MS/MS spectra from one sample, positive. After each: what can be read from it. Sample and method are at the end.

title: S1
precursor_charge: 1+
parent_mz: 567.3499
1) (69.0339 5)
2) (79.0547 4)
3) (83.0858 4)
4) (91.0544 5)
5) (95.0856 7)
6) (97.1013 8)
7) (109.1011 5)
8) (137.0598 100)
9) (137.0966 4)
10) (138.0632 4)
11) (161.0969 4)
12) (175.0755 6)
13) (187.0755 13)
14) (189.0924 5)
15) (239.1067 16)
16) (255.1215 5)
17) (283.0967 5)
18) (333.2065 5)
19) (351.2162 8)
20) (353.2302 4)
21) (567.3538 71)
Low-mass fragments fit 137.0598 C8H9O2+, 97.1013 C7H13+, 95.0856 C7H11+, 91.0544 C7H7+. No formula scored well. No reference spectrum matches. Retention 317 s.

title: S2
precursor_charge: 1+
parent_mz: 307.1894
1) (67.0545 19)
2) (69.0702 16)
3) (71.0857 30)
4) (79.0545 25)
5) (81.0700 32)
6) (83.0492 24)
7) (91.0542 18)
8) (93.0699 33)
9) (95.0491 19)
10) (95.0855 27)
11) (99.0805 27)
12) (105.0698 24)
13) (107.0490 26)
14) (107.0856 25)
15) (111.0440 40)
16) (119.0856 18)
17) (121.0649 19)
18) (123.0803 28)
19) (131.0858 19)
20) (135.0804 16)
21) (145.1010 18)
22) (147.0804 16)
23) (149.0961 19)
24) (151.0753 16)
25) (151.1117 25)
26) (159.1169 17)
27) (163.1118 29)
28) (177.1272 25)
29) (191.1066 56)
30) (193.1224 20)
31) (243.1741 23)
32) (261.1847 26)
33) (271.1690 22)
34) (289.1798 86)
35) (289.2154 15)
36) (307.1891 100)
A weak lead: FA 18:4;O3, C18H28O5, [M+H-H2O]+. Retention 317 s.
Peak formulas, by exact mass: 67.0545 C5H7+ | 69.0702 C5H9+ | 71.0857 C5H11+ | 79.0545 C6H7+ | 81.0700 C6H9+ | 83.0492 C5H7O+ | 91.0542 C7H7+ | 93.0699 C7H9+ | 95.0491 C6H7O+ | 95.0855 C7H11+ | 99.0805 C6H11O+ | 105.0698 C8H9+ | 107.0490 C7H7O+ | 107.0856 C8H11+ | 111.0440 C6H7O2+ | 119.0856 C9H11+ | 121.0649 C8H9O+ | 123.0803 C8H11O+ | 131.0858 C10H11+ | 135.0804 C9H11O+ | 145.1010 C11H13+ | 147.0804 C10H11O+ | 149.0961 C10H13O+ | 151.0753 C9H11O2+ | 151.1117 C10H15O+ | 159.1169 C12H15+ | 163.1118 C11H15O+ | 177.1272 C12H17O+ | 191.1066 C12H15O2+ | 193.1224 C12H17O2+ | 243.1741 C17H23O+ loss of CH2O2 + H2O | 261.1847 C17H25O2+ loss of CH2O2 | 271.1690 C18H23O2+ loss of 2 H2O | 289.1798 C18H25O3+ loss of H2O | 307.1891 C18H27O4+ (precursor)

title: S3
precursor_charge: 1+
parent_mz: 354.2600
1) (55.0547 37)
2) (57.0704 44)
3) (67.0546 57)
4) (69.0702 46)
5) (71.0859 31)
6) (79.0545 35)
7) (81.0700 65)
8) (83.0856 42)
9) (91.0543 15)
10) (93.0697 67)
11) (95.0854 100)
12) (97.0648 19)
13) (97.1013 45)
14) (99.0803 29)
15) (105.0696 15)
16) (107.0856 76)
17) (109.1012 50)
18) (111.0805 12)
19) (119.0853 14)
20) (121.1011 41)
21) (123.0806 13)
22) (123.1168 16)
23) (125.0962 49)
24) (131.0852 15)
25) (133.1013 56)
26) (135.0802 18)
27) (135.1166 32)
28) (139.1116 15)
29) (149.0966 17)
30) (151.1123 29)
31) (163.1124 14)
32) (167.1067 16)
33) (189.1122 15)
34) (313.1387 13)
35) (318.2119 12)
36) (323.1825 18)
Low-mass fragments fit 139.1116 C9H15O+, 135.1166 C10H15+, 135.0802 C9H11O+, 133.1013 C10H13+, 131.0852 C10H11+, 125.0962 C8H13O+, 123.1168 C9H15+, 123.0806 C8H11O+, 121.1011 C9H13+, 119.0853 C9H11+, 111.0805 C7H11O+, 109.1012 C8H13+, 107.0856 C8H11+, 105.0696 C8H9+, 99.0803 C6H11O+, 97.1013 C7H13+, 97.0648 C6H9O+, 95.0854 C7H11+, 93.0697 C7H9+, 91.0543 C7H7+, 83.0856 C6H11+, 81.0700 C6H9+, 79.0545 C6H7+, 71.0859 C5H11+, 69.0702 C5H9+, 67.0546 C5H7+, 55.0547 C4H7+. Commonly read as 91.0543 (benzyl or tropylium), though other structures fit. No formula scored well. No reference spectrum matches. Retention 319 s.

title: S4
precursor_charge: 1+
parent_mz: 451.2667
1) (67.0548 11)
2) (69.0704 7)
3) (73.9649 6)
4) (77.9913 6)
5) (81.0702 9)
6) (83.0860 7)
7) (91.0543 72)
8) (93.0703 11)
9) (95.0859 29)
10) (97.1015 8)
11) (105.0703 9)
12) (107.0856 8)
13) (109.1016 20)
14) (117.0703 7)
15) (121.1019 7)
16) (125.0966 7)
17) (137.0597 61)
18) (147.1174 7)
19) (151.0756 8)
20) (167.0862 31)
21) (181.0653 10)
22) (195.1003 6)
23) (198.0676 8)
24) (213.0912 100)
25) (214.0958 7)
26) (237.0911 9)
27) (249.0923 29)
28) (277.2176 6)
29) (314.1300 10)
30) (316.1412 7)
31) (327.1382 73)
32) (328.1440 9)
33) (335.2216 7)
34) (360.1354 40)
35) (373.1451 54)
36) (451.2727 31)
Low-mass fragments fit 151.0756 C9H11O2+, 137.0597 C8H9O2+, 117.0703 C9H9+, 109.1016 C8H13+, 107.0856 C8H11+, 105.0703 C8H9+, 97.1015 C7H13+, 95.0859 C7H11+, 93.0703 C7H9+, 91.0543 C7H7+, 83.0860 C6H11+, 81.0702 C6H9+. Commonly read as 91.0543 (benzyl or tropylium), though other structures fit. No formula scored well. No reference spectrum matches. Retention 320 s.

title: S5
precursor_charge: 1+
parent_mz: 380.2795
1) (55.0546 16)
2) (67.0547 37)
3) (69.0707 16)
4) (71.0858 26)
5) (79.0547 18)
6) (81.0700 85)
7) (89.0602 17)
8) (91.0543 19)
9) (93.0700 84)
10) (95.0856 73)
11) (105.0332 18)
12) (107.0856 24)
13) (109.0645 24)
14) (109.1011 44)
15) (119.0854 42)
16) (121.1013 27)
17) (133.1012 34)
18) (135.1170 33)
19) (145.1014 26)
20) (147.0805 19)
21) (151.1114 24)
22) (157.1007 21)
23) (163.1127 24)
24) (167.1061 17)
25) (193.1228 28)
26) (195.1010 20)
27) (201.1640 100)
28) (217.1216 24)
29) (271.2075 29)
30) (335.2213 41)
Tentative composition C22H38NO4+. Retention 323 s.
Peak formulas, by exact mass: 55.0546 C4H7+ | 67.0547 C5H7+ | 69.0707 C5H9+ | 71.0858 C5H11+ | 79.0547 C6H7+ | 81.0700 C6H9+ | 91.0543 C7H7+ | 93.0700 C7H9+ | 95.0856 C7H11+ | 105.0332 C7H5O+ | 107.0856 C8H11+ | 109.0645 C7H9O+ | 109.1011 C8H13+ | 119.0854 C9H11+ | 121.1013 C9H13+ | 133.1012 C10H13+ | 135.1170 C10H15+ | 145.1014 C11H13+ | 147.0805 C10H11O+ | 151.1114 C10H15O+ | 157.1007 C12H13+ | 163.1127 C11H15O+ | 167.1061 C10H15O2+ | 193.1228 C12H17O2+ | 195.1010 C11H15O3+ | 201.1640 C15H21+ | 335.2213 C20H31O4+ loss of C2H7N

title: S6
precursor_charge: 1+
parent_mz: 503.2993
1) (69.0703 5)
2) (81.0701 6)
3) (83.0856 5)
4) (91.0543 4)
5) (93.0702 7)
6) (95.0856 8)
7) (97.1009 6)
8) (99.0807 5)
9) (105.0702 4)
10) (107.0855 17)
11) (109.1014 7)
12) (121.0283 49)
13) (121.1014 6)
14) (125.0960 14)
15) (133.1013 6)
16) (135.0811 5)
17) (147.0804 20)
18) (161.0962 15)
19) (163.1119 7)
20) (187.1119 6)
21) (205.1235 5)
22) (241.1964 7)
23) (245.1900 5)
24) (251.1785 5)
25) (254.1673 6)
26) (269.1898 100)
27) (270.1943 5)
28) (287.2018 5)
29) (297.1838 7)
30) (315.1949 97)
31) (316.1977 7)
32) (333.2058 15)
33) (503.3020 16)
C29H43O7+; most likely C29H42O7 as [M+H]+. No structure assigned. Retention 323 s.
Peak formulas, by exact mass: 69.0703 C5H9+ | 81.0701 C6H9+ | 83.0856 C6H11+ | 91.0543 C7H7+ | 93.0702 C7H9+ | 95.0856 C7H11+ | 97.1009 C7H13+ | 99.0807 C6H11O+ | 105.0702 C8H9+ | 107.0855 C8H11+ | 109.1014 C8H13+ | 121.0283 C7H5O2+ | 121.1014 C9H13+ | 125.0960 C8H13O+ | 133.1013 C10H13+ | 135.0811 C9H11O+ | 147.0804 C10H11O+ | 161.0962 C11H13O+ | 163.1119 C11H15O+ | 187.1119 C13H15O+ | 245.1900 C17H25O+ | 251.1785 C19H23+ | 269.1898 C19H25O+ | 297.1838 C20H25O2+ | 315.1949 C20H27O3+ | 333.2058 C20H29O4+ | 503.3020 C29H43O7+ (precursor)
Structure candidates for C29H42O7 [M+H]+, most likely first: 13% CC(C)C1=CC2CC3(C=O)C4CCC(C)C4CC2(COC2CC4OC(C)(C)OC4C(C)O2)C13C(=O)O | 7% CC(C)C1=CC2CC3(C=O)C4CCC(C)C4CC2(COC2OC(C)C4OCC(C)C4C2O)C13C(=O)O | 4% CCCOC1C(C)OC(OCC23CC4C(C)CCC4C4(C=O)CC2C=C(C(C)C)C43C(=O)O)C2OC12 | 76% other

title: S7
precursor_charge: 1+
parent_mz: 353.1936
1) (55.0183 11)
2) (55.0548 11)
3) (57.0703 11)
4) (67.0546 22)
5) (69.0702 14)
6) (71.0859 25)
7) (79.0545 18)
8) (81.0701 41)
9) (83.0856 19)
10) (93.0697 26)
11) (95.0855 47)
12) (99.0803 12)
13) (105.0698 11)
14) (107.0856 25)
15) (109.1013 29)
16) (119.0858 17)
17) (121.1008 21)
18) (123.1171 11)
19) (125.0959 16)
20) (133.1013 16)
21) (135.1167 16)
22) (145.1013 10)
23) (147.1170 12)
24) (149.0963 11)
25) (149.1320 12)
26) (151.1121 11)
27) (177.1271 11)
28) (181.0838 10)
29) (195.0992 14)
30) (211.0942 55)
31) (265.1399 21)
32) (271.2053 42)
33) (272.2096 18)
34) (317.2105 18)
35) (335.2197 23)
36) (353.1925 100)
Low-mass fragments fit 151.1121 C10H15O+, 149.1320 C11H17+, 149.0963 C10H13O+, 147.1170 C11H15+, 145.1013 C11H13+, 135.1167 C10H15+, 133.1013 C10H13+, 125.0959 C8H13O+, 123.1171 C9H15+, 121.1008 C9H13+, 119.0858 C9H11+, 109.1013 C8H13+, 107.0856 C8H11+, 105.0698 C8H9+, 99.0803 C6H11O+, 95.0855 C7H11+, 93.0697 C7H9+, 83.0856 C6H11+, 81.0701 C6H9+, 79.0545 C6H7+, 71.0859 C5H11+, 69.0702 C5H9+, 67.0546 C5H7+, 57.0703 C4H9+, 55.0183 C3H3O+. No formula scored well. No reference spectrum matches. Retention 325 s.

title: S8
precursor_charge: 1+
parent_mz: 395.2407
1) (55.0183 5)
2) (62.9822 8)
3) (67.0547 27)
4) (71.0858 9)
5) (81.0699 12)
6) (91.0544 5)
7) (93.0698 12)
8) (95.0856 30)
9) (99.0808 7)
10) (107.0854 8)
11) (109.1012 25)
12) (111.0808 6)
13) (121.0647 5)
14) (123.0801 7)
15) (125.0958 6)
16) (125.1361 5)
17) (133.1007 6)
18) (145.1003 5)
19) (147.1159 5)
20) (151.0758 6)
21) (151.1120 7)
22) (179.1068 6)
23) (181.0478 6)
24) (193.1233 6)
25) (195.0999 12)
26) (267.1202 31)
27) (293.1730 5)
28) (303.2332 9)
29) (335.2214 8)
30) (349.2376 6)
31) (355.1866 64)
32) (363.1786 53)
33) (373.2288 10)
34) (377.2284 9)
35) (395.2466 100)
Low-mass fragments fit 151.1120 C10H15O+, 151.0758 C9H11O2+, 133.1007 C10H13+, 125.0958 C8H13O+, 123.0801 C8H11O+, 121.0647 C8H9O+, 111.0808 C7H11O+, 109.1012 C8H13+, 107.0854 C8H11+, 99.0808 C6H11O+, 95.0856 C7H11+, 93.0698 C7H9+, 91.0544 C7H7+, 81.0699 C6H9+, 71.0858 C5H11+, 67.0547 C5H7+. No formula scored well. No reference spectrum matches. Retention 325 s.

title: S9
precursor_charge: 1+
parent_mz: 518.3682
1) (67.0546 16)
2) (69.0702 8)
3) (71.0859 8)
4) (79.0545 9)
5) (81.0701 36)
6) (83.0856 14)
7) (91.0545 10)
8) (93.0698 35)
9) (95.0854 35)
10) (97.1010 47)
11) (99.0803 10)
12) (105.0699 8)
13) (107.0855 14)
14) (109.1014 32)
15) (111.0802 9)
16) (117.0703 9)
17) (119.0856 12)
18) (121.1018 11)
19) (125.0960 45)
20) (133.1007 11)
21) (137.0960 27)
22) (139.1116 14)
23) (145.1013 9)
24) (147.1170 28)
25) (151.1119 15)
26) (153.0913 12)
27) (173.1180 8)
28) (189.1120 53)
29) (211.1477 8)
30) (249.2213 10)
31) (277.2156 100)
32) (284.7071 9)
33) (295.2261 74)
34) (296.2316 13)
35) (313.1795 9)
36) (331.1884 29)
Tentative formulas, best first: C27H52NO8+ 0.75. Assuming C27H52NO8+: assigned ions: 295.2261 C18H31O3+, 277.2156 C18H29O2+, 249.2213 C17H29O+, 211.1477 C16H19+, 189.1120 C9H17O4+, 173.1180 C9H17O3+, 153.0913 C9H13O2+, 151.1119 C10H15O+, 147.1170 C11H15+, 145.1013 C11H13+, 139.1116 C9H15O+, 137.0960 C9H13O+, 133.1007 C10H13+, 125.0960 C8H13O+, 121.1018 C9H13+, 119.0856 C9H11+, 117.0703 C9H9+, 111.0802 C7H11O+, 109.1014 C8H13+, 107.0855 C8H11+, 105.0699 C8H9+, 99.0803 C6H11O+, 97.1010 C7H13+, 95.0854 C7H11+, 93.0698 C7H9+, 91.0545 C7H7+, 83.0856 C6H11+, 81.0701 C6H9+, 79.0545 C6H7+, 71.0859 C5H11+, 69.0702 C5H9+, 67.0546 C5H7+. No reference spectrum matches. Retention 325 s.

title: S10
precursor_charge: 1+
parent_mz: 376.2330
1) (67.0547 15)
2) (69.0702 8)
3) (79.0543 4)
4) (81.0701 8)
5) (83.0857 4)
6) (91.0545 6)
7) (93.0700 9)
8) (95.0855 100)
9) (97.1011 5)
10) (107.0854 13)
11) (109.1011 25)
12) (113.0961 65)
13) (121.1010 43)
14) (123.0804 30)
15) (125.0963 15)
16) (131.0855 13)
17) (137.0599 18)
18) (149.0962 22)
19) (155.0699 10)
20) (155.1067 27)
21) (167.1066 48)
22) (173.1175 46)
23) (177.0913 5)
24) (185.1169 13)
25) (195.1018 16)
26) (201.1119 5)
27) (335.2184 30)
Tentative composition C18H34NO7+. Retention 326 s.
Peak formulas, by exact mass: 67.0547 C5H7+ | 69.0702 C5H9+ | 79.0543 C6H7+ | 81.0701 C6H9+ | 83.0857 C6H11+ | 91.0545 C7H7+ | 93.0700 C7H9+ | 95.0855 C7H11+ | 97.1011 C7H13+ | 107.0854 C8H11+ | 109.1011 C8H13+ | 113.0961 C7H13O+ | 121.1010 C9H13+ | 123.0804 C8H11O+ | 125.0963 C8H13O+ | 131.0855 C10H11+ | 137.0599 C8H9O2+ | 149.0962 C10H13O+ | 155.0699 C8H11O3+ | 155.1067 C9H15O2+ | 167.1066 C10H15O2+ | 173.1175 C9H17O3+ | 177.0913 C11H13O2+ | 185.1169 C10H17O3+ | 195.1018 C11H15O3+ | 201.1119 C10H17O4+

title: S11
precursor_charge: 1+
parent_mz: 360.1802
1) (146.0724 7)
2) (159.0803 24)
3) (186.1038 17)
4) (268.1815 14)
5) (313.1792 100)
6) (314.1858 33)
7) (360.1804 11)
Tentative composition C20H26NO5+. This spectrum alone may not be enough to confirm it. Retention 330 s.

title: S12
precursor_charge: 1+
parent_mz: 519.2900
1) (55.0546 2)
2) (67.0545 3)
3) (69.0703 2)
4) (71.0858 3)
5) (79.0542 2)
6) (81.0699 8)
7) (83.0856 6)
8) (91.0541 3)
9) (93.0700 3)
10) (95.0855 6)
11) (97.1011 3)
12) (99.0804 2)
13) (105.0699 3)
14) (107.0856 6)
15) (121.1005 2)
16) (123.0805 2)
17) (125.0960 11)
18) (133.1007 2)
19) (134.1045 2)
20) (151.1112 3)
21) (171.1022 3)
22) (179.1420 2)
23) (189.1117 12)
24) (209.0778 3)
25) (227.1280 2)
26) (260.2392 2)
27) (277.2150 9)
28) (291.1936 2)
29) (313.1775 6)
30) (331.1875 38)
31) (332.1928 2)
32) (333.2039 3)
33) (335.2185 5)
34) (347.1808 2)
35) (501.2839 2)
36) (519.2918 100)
Low-mass fragments fit 151.1112 C10H15O+, 133.1007 C10H13+, 125.0960 C8H13O+, 123.0805 C8H11O+, 107.0856 C8H11+, 105.0699 C8H9+, 97.1011 C7H13+, 95.0855 C7H11+, 93.0700 C7H9+, 91.0541 C7H7+, 83.0856 C6H11+, 81.0699 C6H9+, 79.0542 C6H7+, 71.0858 C5H11+, 67.0545 C5H7+, 55.0546 C4H7+. No formula scored well. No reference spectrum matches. Retention 330 s.

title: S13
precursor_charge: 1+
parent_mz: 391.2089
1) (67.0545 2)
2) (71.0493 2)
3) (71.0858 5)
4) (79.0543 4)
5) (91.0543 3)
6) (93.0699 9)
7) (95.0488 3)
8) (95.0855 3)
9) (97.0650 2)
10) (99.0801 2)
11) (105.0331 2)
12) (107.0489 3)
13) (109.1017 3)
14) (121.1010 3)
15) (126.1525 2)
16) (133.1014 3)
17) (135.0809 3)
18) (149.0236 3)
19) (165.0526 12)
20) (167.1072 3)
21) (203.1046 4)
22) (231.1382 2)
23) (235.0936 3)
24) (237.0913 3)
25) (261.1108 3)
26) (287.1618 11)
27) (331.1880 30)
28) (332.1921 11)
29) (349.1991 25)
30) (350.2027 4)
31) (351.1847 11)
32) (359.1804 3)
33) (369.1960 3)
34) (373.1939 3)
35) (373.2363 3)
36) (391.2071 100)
Tentative composition C20H32NaO6+. Retention 331 s.
Peak formulas, by exact mass: 67.0545 C5H7+ | 71.0493 C4H7O+ | 71.0858 C5H11+ | 79.0543 C6H7+ | 91.0543 C7H7+ | 93.0699 C7H9+ | 95.0488 C6H7O+ | 95.0855 C7H11+ | 97.0650 C6H9O+ | 99.0801 C6H11O+ | 105.0331 C7H5O+ | 107.0489 C7H7O+ | 109.1017 C8H13+ | 121.1010 C9H13+ | 133.1014 C10H13+ | 135.0809 C9H11O+ | 149.0236 C8H5O3+ | 165.0526 C7H10NaO3+ | 167.1072 C10H15O2+ | 203.1046 C11H16NaO2+ | 231.1382 C15H19O2+ | 235.0936 C11H16NaO4+ | 287.1618 C16H24NaO3+ | 331.1880 C18H28NaO4+ loss of C2H4O2 | 349.1991 C18H30NaO5+ loss of C2H2O | 391.2071 C20H32NaO6+ (precursor)

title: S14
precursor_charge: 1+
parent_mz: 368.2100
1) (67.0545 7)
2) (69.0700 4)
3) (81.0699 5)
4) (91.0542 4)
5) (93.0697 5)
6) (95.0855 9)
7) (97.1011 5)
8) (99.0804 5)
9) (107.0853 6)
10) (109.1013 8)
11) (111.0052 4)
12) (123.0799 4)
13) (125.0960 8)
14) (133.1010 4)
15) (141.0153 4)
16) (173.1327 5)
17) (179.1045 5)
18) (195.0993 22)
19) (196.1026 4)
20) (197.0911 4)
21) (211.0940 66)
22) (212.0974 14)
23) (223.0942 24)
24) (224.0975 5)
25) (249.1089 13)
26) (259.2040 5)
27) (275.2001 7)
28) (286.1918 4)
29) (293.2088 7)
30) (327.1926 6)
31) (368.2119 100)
Low-mass fragments fit 173.1327 C13H17+, 133.1010 C10H13+, 125.0960 C8H13O+, 123.0799 C8H11O+, 109.1013 C8H13+, 107.0853 C8H11+, 99.0804 C6H11O+, 97.1011 C7H13+, 95.0855 C7H11+, 93.0697 C7H9+, 91.0542 C7H7+, 81.0699 C6H9+, 69.0700 C5H9+, 67.0545 C5H7+. No formula scored well. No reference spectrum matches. Retention 332 s.

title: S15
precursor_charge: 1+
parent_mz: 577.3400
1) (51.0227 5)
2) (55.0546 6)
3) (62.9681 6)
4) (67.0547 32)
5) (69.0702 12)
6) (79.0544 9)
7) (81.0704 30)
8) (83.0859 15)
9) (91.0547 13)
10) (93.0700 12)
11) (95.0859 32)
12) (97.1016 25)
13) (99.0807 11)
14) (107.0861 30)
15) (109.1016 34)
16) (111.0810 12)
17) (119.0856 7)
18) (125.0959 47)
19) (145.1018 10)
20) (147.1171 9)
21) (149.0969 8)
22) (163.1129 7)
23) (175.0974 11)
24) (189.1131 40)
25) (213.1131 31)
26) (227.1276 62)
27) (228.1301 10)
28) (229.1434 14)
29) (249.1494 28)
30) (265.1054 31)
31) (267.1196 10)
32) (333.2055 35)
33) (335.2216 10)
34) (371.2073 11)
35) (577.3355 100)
Low-mass fragments fit 147.1171 C11H15+, 125.0959 C8H13O+, 119.0856 C9H11+, 109.1016 C8H13+, 99.0807 C6H11O+, 97.1016 C7H13+, 95.0859 C7H11+, 93.0700 C7H9+, 83.0859 C6H11+, 81.0704 C6H9+, 79.0544 C6H7+, 69.0702 C5H9+, 55.0546 C4H7+, 51.0227 C4H3+. No formula scored well. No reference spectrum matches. Retention 333 s.

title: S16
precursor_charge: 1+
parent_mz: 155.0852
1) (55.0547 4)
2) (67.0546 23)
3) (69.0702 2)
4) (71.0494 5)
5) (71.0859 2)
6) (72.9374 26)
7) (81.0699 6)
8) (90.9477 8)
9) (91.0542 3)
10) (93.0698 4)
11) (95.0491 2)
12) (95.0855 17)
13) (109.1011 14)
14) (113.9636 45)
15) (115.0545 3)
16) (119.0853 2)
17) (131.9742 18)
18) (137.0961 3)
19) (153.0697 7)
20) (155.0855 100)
Tentative composition C12H11+. Retention 333 s.

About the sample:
Acquired on: Q Exactive
Preparation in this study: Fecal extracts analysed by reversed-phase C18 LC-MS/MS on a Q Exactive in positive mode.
Run type: medium control
Project: ONR Primary - Rat - fecal
